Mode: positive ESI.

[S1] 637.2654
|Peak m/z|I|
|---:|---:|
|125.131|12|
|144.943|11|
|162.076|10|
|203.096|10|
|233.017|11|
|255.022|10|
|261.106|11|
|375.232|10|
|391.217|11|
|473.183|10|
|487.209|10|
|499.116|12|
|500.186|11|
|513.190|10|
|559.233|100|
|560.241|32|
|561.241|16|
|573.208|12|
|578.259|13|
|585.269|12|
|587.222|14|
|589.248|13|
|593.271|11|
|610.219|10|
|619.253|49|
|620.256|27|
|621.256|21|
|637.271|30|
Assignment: Best ion formula, uncertain: C36H37N4O7+. The call may need more than this one scan. (p = 0.53). Retention time: 475 s.
Fragment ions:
  m/z 637.271 C36H37N4O7+ (precursor)
  m/z 619.253 C36H35N4O6+
  m/z 593.271 C35H37N4O5+
  m/z 589.248 C35H33N4O5+
  m/z 559.233 C34H31N4O4+
  m/z 513.190 C31H29O7+
  m/z 500.186 C33H26NO4+
  m/z 375.232 C26H31O2+
  m/z 162.076 C6H12NO4+
  m/z 125.131 C9H17+

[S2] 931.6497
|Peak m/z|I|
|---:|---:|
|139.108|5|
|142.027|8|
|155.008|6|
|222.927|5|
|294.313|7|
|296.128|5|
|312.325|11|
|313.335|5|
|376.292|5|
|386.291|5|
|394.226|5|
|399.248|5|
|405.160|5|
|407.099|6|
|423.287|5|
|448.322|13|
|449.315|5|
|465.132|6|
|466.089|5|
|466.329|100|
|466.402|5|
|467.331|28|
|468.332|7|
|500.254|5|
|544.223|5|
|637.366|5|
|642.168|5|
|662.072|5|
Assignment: Best ion formula, uncertain: C46H97N2O12P2+. A better scan would help confirm this. (p = 0.77). Retention time: 420 s.
Fragment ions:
  m/z 394.226 C18H38NO4P2+
  m/z 386.291 C21H40NO5+
  m/z 312.325 C20H42NO+
  m/z 296.128 C18H18NO3+
  m/z 294.313 C20H40N+
  m/z 222.927 C4O9P+
  m/z 155.008 C5H3N2O4+
  m/z 142.027 C2H9NO4P+

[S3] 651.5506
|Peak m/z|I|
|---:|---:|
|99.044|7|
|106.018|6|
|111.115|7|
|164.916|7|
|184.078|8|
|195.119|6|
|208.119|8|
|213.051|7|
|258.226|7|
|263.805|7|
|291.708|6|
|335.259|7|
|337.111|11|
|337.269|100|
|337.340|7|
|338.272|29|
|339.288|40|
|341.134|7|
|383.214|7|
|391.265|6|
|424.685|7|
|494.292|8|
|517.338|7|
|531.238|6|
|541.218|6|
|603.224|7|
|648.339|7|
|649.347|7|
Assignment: Best ion formula, uncertain: C38H76NaO6+. A better scan would help confirm this. (p = 0.89). Retention time: 488 s.
Fragment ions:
  m/z 337.269 C19H38NaO3+
  m/z 335.259 C21H35O3+
  m/z 99.044 C5H7O2+

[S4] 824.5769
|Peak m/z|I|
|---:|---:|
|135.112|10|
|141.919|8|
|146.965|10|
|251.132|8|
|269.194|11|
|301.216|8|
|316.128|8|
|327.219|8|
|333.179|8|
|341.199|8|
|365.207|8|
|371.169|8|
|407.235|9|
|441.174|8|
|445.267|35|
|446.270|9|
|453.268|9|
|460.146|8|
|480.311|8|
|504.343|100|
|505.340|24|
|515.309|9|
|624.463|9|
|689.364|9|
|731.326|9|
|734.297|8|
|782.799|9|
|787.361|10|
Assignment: Low-mass fragments fit 135.112 C5H15N2O2+. Retention time: 397 s.

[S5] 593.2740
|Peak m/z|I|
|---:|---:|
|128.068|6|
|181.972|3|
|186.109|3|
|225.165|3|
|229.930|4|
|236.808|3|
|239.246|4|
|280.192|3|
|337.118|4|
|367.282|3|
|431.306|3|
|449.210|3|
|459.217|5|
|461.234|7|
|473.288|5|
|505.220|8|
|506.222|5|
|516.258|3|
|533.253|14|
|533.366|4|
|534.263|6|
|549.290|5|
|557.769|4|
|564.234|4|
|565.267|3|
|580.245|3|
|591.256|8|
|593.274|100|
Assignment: Best ion formula, uncertain: C35H37N4O5+. A better scan would help confirm this. (p = 0.77). Retention time: 487 s.
Fragment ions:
  m/z 593.274 C35H37N4O5+ (precursor)
  m/z 549.290 C34H37N4O3+
  m/z 533.253 C33H33N4O3+
  m/z 505.220 C31H29N4O3+
  m/z 461.234 C30H29N4O+
  m/z 337.118 C19H17N2O4+
  m/z 280.192 C16H26NO3+
  m/z 225.165 C17H21+

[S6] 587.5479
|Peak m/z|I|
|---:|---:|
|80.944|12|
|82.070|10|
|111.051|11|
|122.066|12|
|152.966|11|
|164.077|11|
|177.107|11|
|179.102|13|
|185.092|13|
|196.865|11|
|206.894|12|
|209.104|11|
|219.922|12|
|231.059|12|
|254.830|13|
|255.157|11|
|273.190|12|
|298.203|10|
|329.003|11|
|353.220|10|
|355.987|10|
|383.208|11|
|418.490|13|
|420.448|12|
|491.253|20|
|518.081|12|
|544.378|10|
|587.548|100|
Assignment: Best ion formula, uncertain: C36H72N2NaO2+. This ion alone may not settle the call. Some main peaks are unassigned, so the spectrum may be mixed. Retention time: 629 s.

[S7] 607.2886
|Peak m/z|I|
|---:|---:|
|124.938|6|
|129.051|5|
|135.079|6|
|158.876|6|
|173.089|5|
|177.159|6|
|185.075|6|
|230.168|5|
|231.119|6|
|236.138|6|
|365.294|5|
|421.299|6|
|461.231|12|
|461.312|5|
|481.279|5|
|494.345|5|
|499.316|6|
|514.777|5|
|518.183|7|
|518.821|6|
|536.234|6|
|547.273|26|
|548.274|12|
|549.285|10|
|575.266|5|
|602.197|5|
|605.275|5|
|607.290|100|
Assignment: Best ion formula, uncertain: C33H44NaO9+. Retention time: 528 s.

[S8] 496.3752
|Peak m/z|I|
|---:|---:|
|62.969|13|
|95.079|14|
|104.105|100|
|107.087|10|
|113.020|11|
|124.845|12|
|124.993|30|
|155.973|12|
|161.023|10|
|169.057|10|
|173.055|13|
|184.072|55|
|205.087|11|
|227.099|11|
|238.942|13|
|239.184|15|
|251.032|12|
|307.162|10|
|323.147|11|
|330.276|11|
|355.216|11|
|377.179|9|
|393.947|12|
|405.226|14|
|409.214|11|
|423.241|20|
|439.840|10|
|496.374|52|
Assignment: Ion formula C25H55NO6P+; adduct and structure open. Some main peaks are unassigned, so the spectrum may be mixed. Retention time: 417 s.

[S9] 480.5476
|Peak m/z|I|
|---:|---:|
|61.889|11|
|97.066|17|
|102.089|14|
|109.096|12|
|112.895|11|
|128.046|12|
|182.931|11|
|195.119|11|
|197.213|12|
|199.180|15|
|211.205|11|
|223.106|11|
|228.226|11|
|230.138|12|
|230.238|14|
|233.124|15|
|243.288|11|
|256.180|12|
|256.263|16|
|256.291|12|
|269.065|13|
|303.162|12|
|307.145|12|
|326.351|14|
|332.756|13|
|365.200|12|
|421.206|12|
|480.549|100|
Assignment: Best ion formula, uncertain: C33H70N+. A better scan would help confirm this. Some main peaks are unassigned, so the spectrum may be mixed. Retention time: 579 s.

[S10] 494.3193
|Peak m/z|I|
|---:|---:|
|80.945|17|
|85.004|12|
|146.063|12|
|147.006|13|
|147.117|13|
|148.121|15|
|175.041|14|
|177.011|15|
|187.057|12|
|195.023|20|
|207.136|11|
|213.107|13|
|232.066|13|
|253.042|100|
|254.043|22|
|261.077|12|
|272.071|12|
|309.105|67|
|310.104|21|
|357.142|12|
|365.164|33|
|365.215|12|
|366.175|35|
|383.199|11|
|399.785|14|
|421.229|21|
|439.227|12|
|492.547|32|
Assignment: Low-mass fragments fit 147.117 C11H15+. Retention time: 575 s.

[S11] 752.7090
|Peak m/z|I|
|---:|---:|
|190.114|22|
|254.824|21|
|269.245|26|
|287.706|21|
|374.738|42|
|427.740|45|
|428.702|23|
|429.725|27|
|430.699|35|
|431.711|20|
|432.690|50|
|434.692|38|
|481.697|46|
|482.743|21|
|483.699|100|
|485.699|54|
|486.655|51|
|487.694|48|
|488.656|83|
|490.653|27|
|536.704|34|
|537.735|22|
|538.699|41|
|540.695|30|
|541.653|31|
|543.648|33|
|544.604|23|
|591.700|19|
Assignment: Best ion formula, uncertain: C47H94NO5+. A better scan would help confirm this. Retention time: 648 s.

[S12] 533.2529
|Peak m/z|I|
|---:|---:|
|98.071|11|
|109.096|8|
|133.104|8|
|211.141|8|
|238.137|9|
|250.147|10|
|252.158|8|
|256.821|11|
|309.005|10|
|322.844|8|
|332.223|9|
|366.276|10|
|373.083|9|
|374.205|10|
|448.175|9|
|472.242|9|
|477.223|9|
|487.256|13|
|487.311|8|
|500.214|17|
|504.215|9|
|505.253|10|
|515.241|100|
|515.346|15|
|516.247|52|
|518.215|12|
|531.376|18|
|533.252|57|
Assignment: Tentative formulas, best first: C24H41N2O9S+ 0.08. Neutral losses: H2O to 515.241. Retention time: 489 s.

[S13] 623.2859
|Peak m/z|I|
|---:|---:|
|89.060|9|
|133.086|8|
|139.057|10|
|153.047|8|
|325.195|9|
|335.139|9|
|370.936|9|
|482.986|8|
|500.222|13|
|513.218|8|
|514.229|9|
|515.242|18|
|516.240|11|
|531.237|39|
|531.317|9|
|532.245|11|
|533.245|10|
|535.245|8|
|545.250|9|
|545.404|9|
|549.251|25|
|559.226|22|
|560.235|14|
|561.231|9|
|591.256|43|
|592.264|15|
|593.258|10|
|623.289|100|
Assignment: Low-mass fragments fit 89.060 C4H9O2+. Possible markers: 89.060 (polyethylene glycol unit). Retention time: 486 s.

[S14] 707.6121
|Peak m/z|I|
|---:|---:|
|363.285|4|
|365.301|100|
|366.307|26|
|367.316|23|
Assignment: Best ion formula, uncertain: C42H84NaO6+. (p = 0.89). Retention time: 528 s.
Fragment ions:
  m/z 367.316 C21H44NaO3+
  m/z 365.301 C21H42NaO3+
  m/z 363.285 C21H40NaO3+

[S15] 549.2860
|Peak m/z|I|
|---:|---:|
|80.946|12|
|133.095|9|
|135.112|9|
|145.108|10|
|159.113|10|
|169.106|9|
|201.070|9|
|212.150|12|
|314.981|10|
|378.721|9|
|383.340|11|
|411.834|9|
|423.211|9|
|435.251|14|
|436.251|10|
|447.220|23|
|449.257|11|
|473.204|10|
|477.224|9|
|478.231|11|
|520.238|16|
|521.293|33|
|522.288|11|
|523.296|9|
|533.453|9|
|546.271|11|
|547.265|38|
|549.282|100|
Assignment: Neutral losses: CO to 521.293. Low-mass fragments fit 135.112 C5H15N2O2+. Retention time: 545 s.

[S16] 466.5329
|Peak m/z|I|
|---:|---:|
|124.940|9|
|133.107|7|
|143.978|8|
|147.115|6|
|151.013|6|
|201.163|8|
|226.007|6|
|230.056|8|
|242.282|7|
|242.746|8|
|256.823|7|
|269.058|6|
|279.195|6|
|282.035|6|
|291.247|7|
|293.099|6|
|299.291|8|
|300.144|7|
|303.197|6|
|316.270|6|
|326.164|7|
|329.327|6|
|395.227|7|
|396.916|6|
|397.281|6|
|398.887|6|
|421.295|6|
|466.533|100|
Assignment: Best ion formula, uncertain: C32H68N+. A better scan would help confirm this. Retention time: 556 s.

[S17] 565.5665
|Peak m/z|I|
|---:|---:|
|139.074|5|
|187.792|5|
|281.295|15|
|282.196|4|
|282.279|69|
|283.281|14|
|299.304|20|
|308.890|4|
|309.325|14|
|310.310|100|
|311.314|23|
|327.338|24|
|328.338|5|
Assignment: [M+H]+ of C36H72N2O2; probably N-[2-(hexadecanoylamino)ethyl]octadecanamide, CCCCCCCCCCCCCCCCCC(=O)NCCNC(=O)CCCCCCCCCCCCCCC or a near isomer. (p = 0.71). Retention time: 637 s.
Fragment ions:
  m/z 327.338 C20H43N2O+
  m/z 310.310 C20H40NO+
  m/z 309.325 C20H41N2+
  m/z 299.304 C18H39N2O+
  m/z 282.279 C18H36NO+
  m/z 281.295 C18H37N2+
Possible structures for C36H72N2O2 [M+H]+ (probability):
  N-[2-(hexadecanoylamino)ethyl]octadecanamide, CCCCCCCCCCCCCCCCCC(=O)NCCNC(=O)CCCCCCCCCCCCCCC 0.71
  not listed 0.29

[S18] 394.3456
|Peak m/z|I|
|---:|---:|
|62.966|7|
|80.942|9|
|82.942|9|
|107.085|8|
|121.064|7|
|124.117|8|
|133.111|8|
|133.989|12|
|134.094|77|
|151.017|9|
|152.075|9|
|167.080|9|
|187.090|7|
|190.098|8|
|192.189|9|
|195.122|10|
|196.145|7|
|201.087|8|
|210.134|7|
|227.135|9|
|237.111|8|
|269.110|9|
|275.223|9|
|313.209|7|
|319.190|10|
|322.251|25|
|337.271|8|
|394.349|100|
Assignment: Best ion formula, uncertain: C28H44N+. Retention time: 585 s.

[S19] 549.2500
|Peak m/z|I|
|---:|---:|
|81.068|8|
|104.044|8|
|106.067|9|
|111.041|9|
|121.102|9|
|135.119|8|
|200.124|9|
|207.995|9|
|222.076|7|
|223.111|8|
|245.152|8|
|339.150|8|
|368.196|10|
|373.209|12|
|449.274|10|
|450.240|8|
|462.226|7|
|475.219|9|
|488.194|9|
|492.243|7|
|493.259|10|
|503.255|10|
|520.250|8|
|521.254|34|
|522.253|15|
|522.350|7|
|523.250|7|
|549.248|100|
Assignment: Neutral losses: CO to 521.254. Low-mass fragments fit 121.102 C9H13+. Retention time: 460 s.

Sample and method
Sample origin: Porites
MS platform: maXis
Study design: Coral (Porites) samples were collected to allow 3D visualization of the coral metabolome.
Material: coral tissue
Data set: 3D Coral Metabolomics
